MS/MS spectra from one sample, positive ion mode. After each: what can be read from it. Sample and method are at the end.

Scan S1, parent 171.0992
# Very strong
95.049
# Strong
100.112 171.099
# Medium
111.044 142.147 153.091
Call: Ion formula C7H16NaO3+; adduct and structure open. Another ion of the same compound would help confirm this. Retention time: 3.3 min.

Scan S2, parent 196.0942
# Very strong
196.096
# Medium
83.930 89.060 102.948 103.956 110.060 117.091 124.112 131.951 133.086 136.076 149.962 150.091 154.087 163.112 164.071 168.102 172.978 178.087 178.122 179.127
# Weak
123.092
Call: Ion formula C8H15NNaO3+; adduct and structure open. Another ion of the same compound would help confirm this. Retention time: 3.2 min.

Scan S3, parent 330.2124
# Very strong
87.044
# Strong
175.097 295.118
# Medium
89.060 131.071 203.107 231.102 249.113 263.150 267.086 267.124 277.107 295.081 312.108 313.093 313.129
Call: Fragments with one fitting formula: 87.044 C4H7O2+. Retention time: 3.2 min.

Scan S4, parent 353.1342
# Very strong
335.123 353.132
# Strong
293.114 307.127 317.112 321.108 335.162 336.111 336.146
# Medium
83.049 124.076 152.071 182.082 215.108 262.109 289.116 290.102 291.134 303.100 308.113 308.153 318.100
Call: Neutral losses: CH4O to 321.108, CH3NO to 308.113, C2H4O2 to 293.114. Fragments with one fitting formula: 152.071 C8H10NO2+, 124.076 C7H10NO+, 83.049 C5H7O+. Retention time: 3.0 min.

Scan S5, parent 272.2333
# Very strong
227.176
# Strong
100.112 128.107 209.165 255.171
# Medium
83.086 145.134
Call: Tentative composition C14H30N3O2+. A better scan would help confirm this. (p = 0.73). Retention time: 3.1 min.
Peak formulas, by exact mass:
  83.086 = C6H11+ (loss of C8H19N3O2)
  100.112 = C6H14N+ (loss of C8H16N2O2)
  128.107 = C7H14NO+ (loss of C7H16N2O)
  145.134 = C7H17N2O+ (loss of C7H13NO)
  209.165 = C12H21N2O+ (loss of C2H9NO)
  227.176 = C12H23N2O2+ (loss of C2H7N)

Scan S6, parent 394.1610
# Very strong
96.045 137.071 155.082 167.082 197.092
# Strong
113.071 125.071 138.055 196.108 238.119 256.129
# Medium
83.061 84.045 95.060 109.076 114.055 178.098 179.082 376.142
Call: Tentative composition C18H24N3O7+. (p = 0.60). Retention time: 3.4 min.
Peak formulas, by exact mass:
  83.061 = C4H7N2+
  84.045 = C4H6NO+
  95.060 = C5H7N2+
  96.045 = C5H6NO+
  109.076 = C6H9N2+
  113.071 = C5H9N2O+
  114.055 = C5H8NO2+
  125.071 = C6H9N2O+
  137.071 = C7H9N2O+
  138.055 = C7H8NO2+
  155.082 = C7H11N2O2+
  167.082 = C8H11N2O2+
  178.098 = C9H12N3O+
  179.082 = C9H11N2O2+
  196.108 = C9H14N3O2+ (loss of C9H10O5)
  197.092 = C9H13N2O3+ (loss of C9H11NO4)
  238.119 = C11H16N3O3+ (loss of C7H8O4)
  256.129 = C11H18N3O4+ (loss of C7H6O3)

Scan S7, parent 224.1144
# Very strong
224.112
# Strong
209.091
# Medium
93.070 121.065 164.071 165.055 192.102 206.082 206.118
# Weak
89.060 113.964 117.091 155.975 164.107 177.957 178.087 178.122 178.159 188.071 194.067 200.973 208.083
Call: Fragments with one fitting formula: 164.107 C10H14NO+, 117.091 C6H13O2+, 93.070 C7H9+, 89.060 C4H9O2+. Retention time: 3.3 min.

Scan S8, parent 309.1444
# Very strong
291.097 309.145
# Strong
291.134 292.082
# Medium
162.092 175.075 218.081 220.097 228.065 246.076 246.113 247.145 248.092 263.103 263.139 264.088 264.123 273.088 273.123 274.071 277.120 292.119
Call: Tentative composition C15H21N2O5+. (p = 0.78). Retention time: 3.1 min.
Peak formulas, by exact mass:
  162.092 = C10H12NO+ (loss of C5H9NO4)
  175.075 = C11H11O2+ (loss of C4H10N2O3)
  218.081 = C12H12NO3+ (loss of C3H9NO2)
  220.097 = C12H14NO3+ (loss of C3H7NO2)
  228.065 = C13H10NO3+ (loss of C2H11NO2)
  246.076 = C13H12NO4+ (loss of C2H9NO)
  246.113 = C14H16NO3+ (loss of CH5NO2)
  247.145 = C14H19N2O2+ (loss of CH2O3)
  248.092 = C13H14NO4+ (loss of C2H7NO)
  263.103 = C13H15N2O4+ (loss of C2H6O)
  263.139 = C14H19N2O3+ (loss of CH2O2)
  264.088 = C13H14NO5+ (loss of C2H7N)
  264.123 = C14H18NO4+ (loss of CH3NO)
  273.123 = C15H17N2O3+ (loss of 2 H2O)
  277.120 = C14H17N2O4+ (loss of CH4O)
  291.134 = C15H19N2O4+ (loss of H2O)
  292.119 = C15H18NO5+ (loss of NH3)
  309.145 = C15H21N2O5+ precursor

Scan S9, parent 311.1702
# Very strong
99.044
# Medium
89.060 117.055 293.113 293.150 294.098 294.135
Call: C13H27O8+; most likely C13H26O8 as [M+H]+. No structure assigned. (p = 0.74). Retention time: 3.4 min.
Peak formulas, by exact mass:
  89.060 = C4H9O2+
  99.044 = C5H7O2+
  117.055 = C5H9O3+ (loss of C8H18O5)

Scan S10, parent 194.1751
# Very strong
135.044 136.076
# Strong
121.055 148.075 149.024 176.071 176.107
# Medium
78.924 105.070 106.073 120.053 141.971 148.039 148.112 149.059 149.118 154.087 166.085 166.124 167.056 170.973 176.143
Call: Not annotated. Retention time: 3.2 min.

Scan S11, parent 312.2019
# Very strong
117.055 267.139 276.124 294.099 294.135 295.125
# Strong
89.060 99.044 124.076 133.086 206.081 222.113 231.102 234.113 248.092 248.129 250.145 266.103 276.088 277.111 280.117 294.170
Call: Tentative composition C13H30NO7+. Much of the strong signal is not assigned to this ion. Retention time: 3.5 min.

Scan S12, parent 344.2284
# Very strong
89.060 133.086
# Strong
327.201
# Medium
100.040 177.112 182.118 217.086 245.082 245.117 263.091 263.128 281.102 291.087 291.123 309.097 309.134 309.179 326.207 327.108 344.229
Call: Likely heptaethylene glycol, OCCOCCOCCOCCOCCOCCOCCO or a close isomer (C14H30O8, [M+NH4]+). (p = 0.89). Retention time: 3.4 min.
Peak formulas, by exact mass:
  89.060 = C4H9O2+
  133.086 = C6H13O3+
  177.112 = C8H17O4+ (loss of C6H17NO4)
  182.118 = C10H16NO2+ (loss of C4H18O6)
  327.201 = C14H31O8+ (loss of NH3)
  344.229 = C14H34NO8+ precursor
Chance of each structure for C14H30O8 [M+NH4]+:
  heptaethylene glycol, OCCOCCOCCOCCOCCOCCOCCO (14%)
  not listed (86%)

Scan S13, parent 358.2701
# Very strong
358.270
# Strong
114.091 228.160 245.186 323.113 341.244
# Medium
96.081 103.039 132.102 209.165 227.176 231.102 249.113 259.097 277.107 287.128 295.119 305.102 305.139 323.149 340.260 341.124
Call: Tentatively 6-[6-(6-aminohexanoylamino)hexanoylamino]hexanoic acid, NCCCCCC(=O)NCCCCCC(=O)NCCCCCC(=O)O (C18H35N3O4, [M+H]+). (p = 0.53). Retention time: 3.4 min.
Peak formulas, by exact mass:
  96.081 = C6H10N+
  103.039 = C4H7O3+
  114.091 = C6H12NO+
  132.102 = C6H14NO2+
  209.165 = C12H21N2O+ (loss of C6H15NO3)
  227.176 = C12H23N2O2+ (loss of C6H13NO2)
  228.160 = C12H22NO3+ (loss of C6H14N2O)
  245.186 = C12H25N2O3+ (loss of C6H11NO)
  340.260 = C18H34N3O3+ (loss of H2O)
  341.244 = C18H33N2O4+ (loss of NH3)
  358.270 = C18H36N3O4+ precursor
Chance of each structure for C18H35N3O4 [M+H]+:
  6-[6-(6-aminohexanoylamino)hexanoylamino]hexanoic acid, NCCCCCC(=O)NCCCCCC(=O)NCCCCCC(=O)O (53%)
  not listed (47%)

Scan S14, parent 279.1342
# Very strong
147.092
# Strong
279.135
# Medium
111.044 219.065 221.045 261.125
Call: Tentatively alpha-ribazole, Cc1cc2ncn(C3OC(CO)C(O)C3O)c2cc1C (C14H18N2O4, [M+H]+). (p = 0.68). Retention time: 3.2 min.
Peak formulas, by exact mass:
  111.044 = C6H7O2+ (loss of C8H12N2O2)
  147.092 = C9H11N2+ (loss of C5H8O4)
  219.065 = C12H11O4+ (loss of C2H8N2)
  279.135 = C14H19N2O4+ precursor
Chance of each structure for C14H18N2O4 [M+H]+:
  alpha-ribazole, Cc1cc2ncn(C3OC(CO)C(O)C3O)c2cc1C (68%)
  not listed (32%)

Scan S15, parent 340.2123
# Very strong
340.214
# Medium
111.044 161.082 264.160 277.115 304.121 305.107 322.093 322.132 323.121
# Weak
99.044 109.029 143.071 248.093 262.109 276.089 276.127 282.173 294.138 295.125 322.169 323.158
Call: Fragments with one fitting formula: 143.071 C7H11O3+, 111.044 C6H7O2+, 109.029 C6H5O2+, 99.044 C5H7O2+. Retention time: 3.4 min.

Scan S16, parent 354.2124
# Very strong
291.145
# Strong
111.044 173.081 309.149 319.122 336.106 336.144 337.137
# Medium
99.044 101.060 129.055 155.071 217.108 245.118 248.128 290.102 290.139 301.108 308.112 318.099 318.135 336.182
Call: C15H32NO8+; most likely C15H28O8 as [M+NH4]+. No structure assigned. (p = 0.89). Retention time: 3.4 min.
Peak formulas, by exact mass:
  99.044 = C5H7O2+
  101.060 = C5H9O2+
  111.044 = C6H7O2+
  129.055 = C6H9O3+
  155.071 = C8H11O3+ (loss of C7H21NO5)
  173.081 = C8H13O4+ (loss of C7H19NO4)
  291.145 = C13H23O7+ (loss of C2H9NO)

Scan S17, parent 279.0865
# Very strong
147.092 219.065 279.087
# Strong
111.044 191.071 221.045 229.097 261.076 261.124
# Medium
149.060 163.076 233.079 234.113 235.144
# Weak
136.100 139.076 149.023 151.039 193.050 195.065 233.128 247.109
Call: Tentative composition C14H15O6+. (p = 0.75). Retention time: 3.3 min.
Peak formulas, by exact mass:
  111.044 = C6H7O2+ (loss of C8H8O4)
  139.076 = C8H11O2+ (loss of C6H4O4)
  149.023 = C8H5O3+ (loss of C6H10O3)
  149.060 = C9H9O2+ (loss of C5H6O4)
  151.039 = C8H7O3+ (loss of C6H8O3)
  163.076 = C10H11O2+ (loss of C4H4O4)
  191.071 = C11H11O3+ (loss of C3H4O3)
  193.050 = C10H9O4+ (loss of C4H6O2)
  195.065 = C10H11O4+ (loss of C4H4O2)
  219.065 = C12H11O4+ (loss of C2H4O2)
  221.045 = C11H9O5+ (loss of C3H6O)
  261.076 = C14H13O5+ (loss of H2O)
  279.087 = C14H15O6+ precursor

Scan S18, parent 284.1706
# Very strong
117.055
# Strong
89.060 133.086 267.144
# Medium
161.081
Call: Tentatively COC(=O)COCCOCCOCCOCCO (C11H22O7, [M+NH4]+). (p = 0.69). Retention time: 3.4 min.
Peak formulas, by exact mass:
  89.060 = C4H9O2+ (loss of C7H17NO5)
  117.055 = C5H9O3+ (loss of C6H17NO4)
  133.086 = C6H13O3+ (loss of C5H13NO4)
  267.144 = C11H23O7+ (loss of NH3)
Chance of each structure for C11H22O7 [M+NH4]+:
  COC(=O)COCCOCCOCCOCCO (69%)
  not listed (31%)

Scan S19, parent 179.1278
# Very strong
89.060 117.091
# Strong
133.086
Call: Tentatively 2-[2-(2-Ethoxyethoxy)ethoxy]ethanol, CCOCCOCCOCCO (C8H18O4, [M+H]+). (p = 0.60). Retention time: 3.0 min.
Peak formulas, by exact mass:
  89.060 = C4H9O2+ (loss of C4H10O2)
  117.091 = C6H13O2+ (loss of C2H6O2)
  133.086 = C6H13O3+ (loss of C2H6O)
Chance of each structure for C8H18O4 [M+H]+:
  2-[2-(2-Ethoxyethoxy)ethoxy]ethanol, CCOCCOCCOCCO (60%)
  2-(2-(2-ethoxyethoxy)ethoxy)ethanol, COCCOCCOCCOC (10%)
  not listed (30%)

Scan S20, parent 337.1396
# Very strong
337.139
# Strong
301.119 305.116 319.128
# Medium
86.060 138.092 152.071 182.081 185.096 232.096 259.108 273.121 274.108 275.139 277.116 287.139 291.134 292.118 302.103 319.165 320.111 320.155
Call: Tentative composition C16H21N2O6+. (p = 0.66). Retention time: 3.2 min.
Peak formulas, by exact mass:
  86.060 = C4H8NO+
  138.092 = C8H12NO+ (loss of C8H9NO5)
  152.071 = C8H10NO2+ (loss of C8H11NO4)
  182.081 = C9H12NO3+ (loss of C7H9NO3)
  185.096 = C13H13O+ (loss of C3H8N2O5)
  259.108 = C14H15N2O3+ (loss of C2H6O3)
  273.121 = C12H19NO6+•
  274.108 = C15H16NO4+ (loss of CH5NO2)
  275.139 = C15H19N2O3+ (loss of CH2O3)
  291.134 = C15H19N2O4+ (loss of CH2O2)
  292.118 = C15H18NO5+ (loss of CH3NO)
  301.119 = C16H17N2O4+ (loss of 2 H2O)
  302.103 = C16H16NO5+ (loss of H2O + NH3)
  319.128 = C16H19N2O5+ (loss of H2O)
  337.139 = C16H21N2O6+ precursor

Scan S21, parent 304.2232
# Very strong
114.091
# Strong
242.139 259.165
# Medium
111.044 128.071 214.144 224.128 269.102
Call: Tentative composition C14H30N3O4+. (p = 0.54). Retention time: 3.1 min.
Peak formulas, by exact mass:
  111.044 = C6H7O2+ (loss of C8H23N3O2)
  114.091 = C6H12NO+ (loss of C8H18N2O3)
  128.071 = C6H10NO2+ (loss of C8H20N2O2)
  214.144 = C11H20NO3+ (loss of C3H10N2O)
  259.165 = C12H23N2O4+ (loss of C2H7N)

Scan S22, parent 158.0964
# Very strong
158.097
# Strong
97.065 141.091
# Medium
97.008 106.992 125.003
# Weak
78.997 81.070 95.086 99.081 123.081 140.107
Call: Unknown. Retention time: 3.0 min.

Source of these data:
Source given for the study: environmental samples
Instrument: Q Exactive
Material: reef water dissolved organic matter
Setting: coral reef
Study: Moorea2021 Diel PearlJam Recharge
MassIVE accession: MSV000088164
